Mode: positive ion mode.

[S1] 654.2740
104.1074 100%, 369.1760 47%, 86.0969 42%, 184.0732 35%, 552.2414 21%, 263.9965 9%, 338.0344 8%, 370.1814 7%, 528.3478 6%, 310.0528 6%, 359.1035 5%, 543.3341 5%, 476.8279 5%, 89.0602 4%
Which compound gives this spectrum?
Fragments with one fitting formula: 104.1074 C5H14NO+, 86.0969 C5H12N+. Often a marker: 104.1074 (choline); isomers are possible. Elutes at 25.0 min.

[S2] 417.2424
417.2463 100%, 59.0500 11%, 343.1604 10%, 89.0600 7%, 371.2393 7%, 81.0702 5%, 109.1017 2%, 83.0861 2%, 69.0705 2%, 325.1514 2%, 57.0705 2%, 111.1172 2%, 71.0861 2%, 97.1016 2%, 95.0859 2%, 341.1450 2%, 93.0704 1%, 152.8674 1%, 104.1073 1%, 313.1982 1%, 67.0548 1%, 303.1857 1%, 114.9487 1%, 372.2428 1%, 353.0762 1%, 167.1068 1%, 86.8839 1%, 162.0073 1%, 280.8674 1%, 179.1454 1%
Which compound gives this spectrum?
Losses from the precursor: CH2O2 to 371.2393. Fragments with one fitting formula: 111.1172 C8H15+, 109.1017 C8H13+, 104.1073 C5H14NO+, 97.1016 C7H13+, 95.0859 C7H11+, 93.0704 C7H9+, 89.0600 C4H9O2+, 83.0861 C6H11+, 81.0702 C6H9+, 71.0861 C5H11+, 69.0705 C5H9+, 67.0548 C5H7+, 57.0705 C4H9+. Often a marker: 89.0600 (polyethylene glycol unit); isomers are possible. Elutes at 25.1 min.

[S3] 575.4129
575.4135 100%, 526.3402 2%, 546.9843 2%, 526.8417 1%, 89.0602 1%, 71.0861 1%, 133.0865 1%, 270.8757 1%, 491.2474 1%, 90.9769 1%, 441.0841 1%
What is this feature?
Best ion formula, uncertain: C29H60NaO9+. Another ion of the same compound would help confirm this. Elutes at 25.2 min.

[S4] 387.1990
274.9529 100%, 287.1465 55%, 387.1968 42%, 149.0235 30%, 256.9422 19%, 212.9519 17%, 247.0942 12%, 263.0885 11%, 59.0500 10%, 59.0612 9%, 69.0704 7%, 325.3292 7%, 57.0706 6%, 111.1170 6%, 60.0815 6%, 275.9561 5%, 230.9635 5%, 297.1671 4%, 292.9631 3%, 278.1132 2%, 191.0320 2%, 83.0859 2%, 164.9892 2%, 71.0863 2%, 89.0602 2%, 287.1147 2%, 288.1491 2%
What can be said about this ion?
Fragments with one fitting formula: 111.1170 C8H15+, 69.0704 C5H9+, 60.0815 C3H10N+, 57.0706 C4H9+. Elutes at 25.4 min.

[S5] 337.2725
95.0860 100% (C7H11+), 59.0500 84% (C3H7O+), 276.1907 74%, 81.0705 72% (C6H9+), 337.2740 70% (precursor), 109.1016 69% (C8H13+), 69.0706 67% (C5H9+), 57.0707 49% (C4H9+), 135.1169 48% (C10H15+), 67.0550 46% (C5H7+), 87.0447 41% (C4H7O2+), 238.2161 38%, 83.0861 38% (C6H11+), 97.1015 35% (C7H13+), 71.0862 34% (C5H11+), 300.8699 32%, 89.0603 32%, 121.1015 27% (C9H13+), 263.2373 24% (C18H31O+ (C3H6O2 lost)), 149.1324 24% (C11H17+ (C10H20O3 lost)), 57.0342 23% (C3H5O+), 107.0858 23% (C8H11+), 55.0551 22% (C4H7+), 85.1020 22% (C6H13+), 123.1173 22% (C9H15+), 335.1670 21%, 326.8349 20%, 133.1013 20% (C10H13+), 309.1739 19%, 147.1169 17% (C11H15+ (C10H22O3 lost)), 101.0602 12% (C5H9O2+), 97.0655 11% (C6H9O+), 256.8795 11%, 93.0702 10% (C7H9+), 137.1330 9% (C10H17+), 144.9974 9%
What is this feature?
Composition C21H37O3+; not identified further. A better scan would help confirm this. Estimated probability 0.92. Elutes at 25.9 min.

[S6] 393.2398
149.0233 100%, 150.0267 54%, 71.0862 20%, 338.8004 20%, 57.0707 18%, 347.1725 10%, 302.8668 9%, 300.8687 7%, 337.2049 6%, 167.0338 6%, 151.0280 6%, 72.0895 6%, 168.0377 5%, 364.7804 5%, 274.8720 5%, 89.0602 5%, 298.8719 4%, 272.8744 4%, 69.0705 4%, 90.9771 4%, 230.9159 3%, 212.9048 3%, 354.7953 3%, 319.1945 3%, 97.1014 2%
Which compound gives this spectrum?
Composition C21H38KO4+; not identified further. Another ion of the same compound would help confirm this. Elutes at 25.9 min.

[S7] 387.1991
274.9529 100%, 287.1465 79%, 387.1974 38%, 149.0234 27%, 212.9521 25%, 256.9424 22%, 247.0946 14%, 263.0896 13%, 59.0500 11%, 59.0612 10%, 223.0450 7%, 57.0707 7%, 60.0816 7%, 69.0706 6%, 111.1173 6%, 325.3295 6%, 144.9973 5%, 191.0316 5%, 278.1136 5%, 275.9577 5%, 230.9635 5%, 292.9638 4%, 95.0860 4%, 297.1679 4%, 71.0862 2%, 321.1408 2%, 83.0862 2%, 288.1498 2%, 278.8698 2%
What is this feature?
Fragments with one fitting formula: 149.0234 C8H5O3+, 111.1173 C8H15+, 69.0706 C5H9+. Often a marker: 149.0234 (phthalate); isomers are possible. Elutes at 26.1 min.

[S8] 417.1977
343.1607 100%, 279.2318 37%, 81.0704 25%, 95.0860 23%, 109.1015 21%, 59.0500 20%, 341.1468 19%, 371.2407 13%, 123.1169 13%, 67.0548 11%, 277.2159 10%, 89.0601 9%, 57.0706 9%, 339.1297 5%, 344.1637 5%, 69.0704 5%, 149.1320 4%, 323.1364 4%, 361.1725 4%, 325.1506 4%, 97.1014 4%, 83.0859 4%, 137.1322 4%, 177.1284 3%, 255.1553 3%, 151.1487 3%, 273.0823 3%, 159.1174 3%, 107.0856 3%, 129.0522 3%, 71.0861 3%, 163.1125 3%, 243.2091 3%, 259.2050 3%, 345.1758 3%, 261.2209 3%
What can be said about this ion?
Fragments with one fitting formula: 123.1169 C9H15+, 109.1015 C8H13+, 95.0860 C7H11+, 89.0601 C4H9O2+, 81.0704 C6H9+, 67.0548 C5H7+, 57.0706 C4H9+. Elutes at 26.1 min.

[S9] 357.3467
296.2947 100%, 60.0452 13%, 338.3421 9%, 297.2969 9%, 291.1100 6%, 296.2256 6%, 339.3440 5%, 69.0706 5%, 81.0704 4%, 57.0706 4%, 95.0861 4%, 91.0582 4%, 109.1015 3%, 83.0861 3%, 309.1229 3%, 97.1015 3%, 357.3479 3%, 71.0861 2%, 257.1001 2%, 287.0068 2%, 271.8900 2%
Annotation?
Candidate ion formulas, none certain: C21H45N2O2+, score 0.20. Elutes at 26.2 min.

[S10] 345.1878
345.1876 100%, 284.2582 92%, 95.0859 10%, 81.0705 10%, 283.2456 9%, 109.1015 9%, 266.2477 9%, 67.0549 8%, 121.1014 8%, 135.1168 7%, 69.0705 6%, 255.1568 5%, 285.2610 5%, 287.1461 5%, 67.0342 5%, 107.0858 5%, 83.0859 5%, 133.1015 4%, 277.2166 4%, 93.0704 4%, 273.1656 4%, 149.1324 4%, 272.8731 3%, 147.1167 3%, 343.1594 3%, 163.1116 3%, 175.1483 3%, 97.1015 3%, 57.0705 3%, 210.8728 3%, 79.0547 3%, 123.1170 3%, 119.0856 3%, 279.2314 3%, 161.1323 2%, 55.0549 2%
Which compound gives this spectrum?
Fragments with one fitting formula: 135.1168 C10H15+, 121.1014 C9H13+, 109.1015 C8H13+, 95.0859 C7H11+, 81.0705 C6H9+, 69.0705 C5H9+, 67.0549 C5H7+. Elutes at 26.3 min.

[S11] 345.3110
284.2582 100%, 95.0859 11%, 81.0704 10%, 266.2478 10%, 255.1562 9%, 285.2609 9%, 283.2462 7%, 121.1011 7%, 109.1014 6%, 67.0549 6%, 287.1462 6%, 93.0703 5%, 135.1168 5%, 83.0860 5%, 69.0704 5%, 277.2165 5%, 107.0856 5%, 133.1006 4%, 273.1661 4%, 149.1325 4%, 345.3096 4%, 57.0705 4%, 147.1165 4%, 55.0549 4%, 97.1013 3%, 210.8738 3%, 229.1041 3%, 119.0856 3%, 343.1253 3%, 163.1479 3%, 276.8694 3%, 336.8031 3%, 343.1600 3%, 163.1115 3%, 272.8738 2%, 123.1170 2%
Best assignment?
Best ion formula, uncertain: C19H41N2O3+. A better scan would help confirm this. Elutes at 26.4 min.

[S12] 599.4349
59.0500 100% (C3H7O+), 321.1725 30%, 341.1436 27%, 101.0601 24% (C5H9O2+), 339.1816 21%, 117.0911 21% (C6H13O2+), 89.0603 17% (C4H9O2+), 343.1441 16%, 277.2163 15% (C18H29O2+), 57.0342 7% (C3H5O+), 335.1890 7%, 318.1812 6%, 345.1424 6%, 319.1846 5%, 57.0706 5% (C4H9+), 321.2068 5% (C19H29O4+), 568.7776 4%, 81.0706 4%, 273.0633 4%, 271.1609 3%
Best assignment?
Likely PPG (10), CC(O)COC(C)COC(C)COC(C)COC(C)COC(C)COC(C)COC(C)COC(C)COC(C)CO or a close isomer (C30H62O11, [M+H]+). Estimated probability 0.86. Elutes at 26.5 min.
Candidates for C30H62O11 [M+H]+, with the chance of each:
  PPG (10), CC(O)COC(C)COC(C)COC(C)COC(C)COC(C)COC(C)COC(C)COC(C)COC(C)CO: 33%
  CC(O)COC(C)COC(C)COC(C)COC(C)COCC(C)OCC(C)OCC(C)OCC(C)OCC(C)O: 4%
  none of these: 63%

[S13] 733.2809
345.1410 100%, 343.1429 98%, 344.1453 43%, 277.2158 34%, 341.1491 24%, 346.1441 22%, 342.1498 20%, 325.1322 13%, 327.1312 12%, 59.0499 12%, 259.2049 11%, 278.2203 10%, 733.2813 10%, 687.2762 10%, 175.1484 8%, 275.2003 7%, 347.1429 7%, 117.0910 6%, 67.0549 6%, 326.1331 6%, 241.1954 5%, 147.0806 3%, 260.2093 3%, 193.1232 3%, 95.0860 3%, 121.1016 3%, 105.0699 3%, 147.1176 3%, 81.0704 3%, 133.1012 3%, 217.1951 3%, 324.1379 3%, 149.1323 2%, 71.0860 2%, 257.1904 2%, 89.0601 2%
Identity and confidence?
Fragments with one fitting formula: 117.0910 C6H13O2+, 67.0549 C5H7+. Elutes at 26.6 min.

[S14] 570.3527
146.9818 100% (C2H5NaO4P+), 365.3053 35% (C23H41O3+), 341.1452 27%, 89.0602 27%, 317.1788 26%, 86.0970 25% (C5H12N+), 343.1435 22%, 335.1899 20%, 511.2806 19% (C25H45NaO7P+ (C3H9N lost)), 133.0860 16%, 59.0500 14% (C3H7O+), 277.2160 10%, 87.0448 9% (C4H7O2+), 345.1419 7%, 342.1492 7%, 510.2684 4%, 71.0859 4% (C5H11+), 57.0707 4% (C4H9+), 387.2879 4% (C23H40NaO3+ (C5H14NO4P lost)), 135.1169 4%, 95.0861 4%, 104.1077 4%, 101.0602 3%, 81.0705 3%, 121.1012 3%, 344.1437 3%, 105.0703 3%, 85.1017 3%, 67.0548 2%, 259.2089 2%, 366.3077 2%, 512.2836 2%, 57.0342 2%, 278.2213 2%, 177.1131 2%, 323.1339 2%
What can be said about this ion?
Probably LPC 20:2 or its isomer PC O-20:2, C28H54NO7P, as [M+Na]+. Estimated probability 0.75. Elutes at 26.6 min.

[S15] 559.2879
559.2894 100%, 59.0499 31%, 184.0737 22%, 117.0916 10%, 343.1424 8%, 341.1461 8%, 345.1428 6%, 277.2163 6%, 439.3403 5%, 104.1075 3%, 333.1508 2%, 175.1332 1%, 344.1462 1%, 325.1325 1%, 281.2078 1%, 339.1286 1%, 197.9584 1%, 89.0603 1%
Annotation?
Fragments with one fitting formula: 117.0916 C6H13O2+, 104.1075 C5H14NO+. Elutes at 26.6 min.

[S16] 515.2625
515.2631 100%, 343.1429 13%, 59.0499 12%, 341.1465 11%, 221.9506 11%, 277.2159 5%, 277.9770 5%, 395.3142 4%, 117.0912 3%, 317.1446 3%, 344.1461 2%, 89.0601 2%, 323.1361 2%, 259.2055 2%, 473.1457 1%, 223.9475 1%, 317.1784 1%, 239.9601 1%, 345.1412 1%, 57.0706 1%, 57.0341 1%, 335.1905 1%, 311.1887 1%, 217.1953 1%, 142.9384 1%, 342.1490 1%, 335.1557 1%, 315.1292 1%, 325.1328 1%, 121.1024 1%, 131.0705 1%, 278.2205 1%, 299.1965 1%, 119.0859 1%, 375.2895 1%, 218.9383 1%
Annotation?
Fragments with one fitting formula: 131.0705 C6H11O3+, 119.0859 C9H11+, 117.0912 C6H13O2+, 89.0601 C4H9O2+, 57.0341 C3H5O+. Often a marker: 89.0601 (polyethylene glycol unit); isomers are possible. Elutes at 26.8 min.

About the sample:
Sample origin: Bathymodiolus puteoserpentis
MS platform: Q Exactive
Preparation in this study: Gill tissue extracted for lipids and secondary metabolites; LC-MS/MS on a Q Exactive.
Material: gill tissue
Study: Bathymodiolus comp
